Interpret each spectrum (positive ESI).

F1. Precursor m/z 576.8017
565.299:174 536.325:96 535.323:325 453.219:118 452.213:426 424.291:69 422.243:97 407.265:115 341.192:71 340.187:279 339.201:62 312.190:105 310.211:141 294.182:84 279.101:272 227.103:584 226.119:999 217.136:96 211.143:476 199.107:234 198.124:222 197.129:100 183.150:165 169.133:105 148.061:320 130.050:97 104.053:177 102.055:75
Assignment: Low-mass fragments fit 130.050 C5H8NO3+, 102.055 C4H8NO2+. No formula scored well. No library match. Retention time: 3.7 min.

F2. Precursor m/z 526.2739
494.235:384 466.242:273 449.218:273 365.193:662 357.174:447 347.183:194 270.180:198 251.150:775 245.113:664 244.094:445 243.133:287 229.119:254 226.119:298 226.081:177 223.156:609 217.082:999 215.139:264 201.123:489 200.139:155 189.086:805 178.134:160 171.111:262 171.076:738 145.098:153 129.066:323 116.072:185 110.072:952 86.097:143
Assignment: Low-mass fragments fit 171.076 C7H11N2O3+, 86.097 C5H12N+. No formula scored well. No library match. Retention time: 3.6 min.

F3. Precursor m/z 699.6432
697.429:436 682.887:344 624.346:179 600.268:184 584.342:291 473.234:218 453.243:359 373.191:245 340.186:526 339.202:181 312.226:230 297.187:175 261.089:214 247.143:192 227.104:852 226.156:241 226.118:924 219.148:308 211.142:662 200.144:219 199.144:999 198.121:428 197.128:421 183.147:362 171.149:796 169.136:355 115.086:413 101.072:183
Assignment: Low-mass fragments fit 115.086 C5H11N2O+. No formula scored well. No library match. Retention time: 3.6 min.

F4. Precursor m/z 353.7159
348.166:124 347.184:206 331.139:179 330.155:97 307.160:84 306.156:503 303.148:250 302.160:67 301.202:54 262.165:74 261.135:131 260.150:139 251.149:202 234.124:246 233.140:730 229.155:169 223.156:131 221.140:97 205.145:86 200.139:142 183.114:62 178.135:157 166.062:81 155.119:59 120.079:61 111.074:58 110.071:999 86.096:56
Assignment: Low-mass fragments fit 110.071 C5H8N3+, 86.096 C5H12N+. Often a marker: 110.071 (histidine immonium); isomers are possible. No formula scored well. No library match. Retention time: 3.7 min.

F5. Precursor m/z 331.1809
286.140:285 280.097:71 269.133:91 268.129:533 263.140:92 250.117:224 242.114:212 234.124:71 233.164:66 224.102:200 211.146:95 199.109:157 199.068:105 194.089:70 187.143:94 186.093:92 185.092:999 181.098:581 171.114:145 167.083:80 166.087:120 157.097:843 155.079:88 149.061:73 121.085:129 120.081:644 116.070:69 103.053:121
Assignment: Low-mass fragments fit 166.087 C9H12NO2+, 157.097 C7H13N2O2+, 120.081 C8H10N+. Often a marker: 120.081 (phenylalanine immonium); isomers are possible. No formula scored well. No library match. Retention time: 3.7 min.

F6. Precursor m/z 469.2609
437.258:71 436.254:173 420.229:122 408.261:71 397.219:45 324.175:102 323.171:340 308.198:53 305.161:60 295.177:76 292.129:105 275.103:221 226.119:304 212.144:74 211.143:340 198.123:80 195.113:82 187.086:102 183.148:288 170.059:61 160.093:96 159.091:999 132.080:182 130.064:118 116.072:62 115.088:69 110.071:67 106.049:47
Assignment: Low-mass fragments fit 159.091 C10H11N2+, 132.080 C9H10N+, 130.064 C9H8N+, 110.071 C5H8N3+. Often a marker: 159.091 (tryptophan immonium); isomers are possible. No formula scored well. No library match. Retention time: 3.7 min.

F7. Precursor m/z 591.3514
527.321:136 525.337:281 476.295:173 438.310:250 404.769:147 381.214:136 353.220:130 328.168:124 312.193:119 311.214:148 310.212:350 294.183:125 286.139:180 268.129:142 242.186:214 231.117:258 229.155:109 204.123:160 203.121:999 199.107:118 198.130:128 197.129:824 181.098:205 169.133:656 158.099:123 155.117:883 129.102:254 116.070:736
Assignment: Low-mass fragments fit 116.070 C5H10NO2+. No formula scored well. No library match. Retention time: 3.6 min.

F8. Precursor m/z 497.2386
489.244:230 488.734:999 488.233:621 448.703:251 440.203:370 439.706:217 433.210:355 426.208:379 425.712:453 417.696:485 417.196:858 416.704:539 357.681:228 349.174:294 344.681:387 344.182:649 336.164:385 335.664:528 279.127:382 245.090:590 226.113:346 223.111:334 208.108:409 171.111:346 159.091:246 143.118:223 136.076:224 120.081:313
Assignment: Low-mass fragments fit 143.118 C7H15N2O+, 136.076 C8H10NO+, 120.081 C8H10N+. Often a marker: 136.076 (tyrosine immonium), 120.081 (phenylalanine immonium); isomers are possible. No formula scored well. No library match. Retention time: 3.6 min.

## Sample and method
Species: Homo sapiens
Acquired on: maXis
Study design: Untargeted LC-MS/MS metabolomics of human breast milk samples from healthy donors, extracted with methanol-water and run in plates alongside solvent blanks. The deposit is a sample collection without an intervention or group comparison.
Extract: methanol-water (4:1)
Material: breast milk
Clinical group: healthy
Method: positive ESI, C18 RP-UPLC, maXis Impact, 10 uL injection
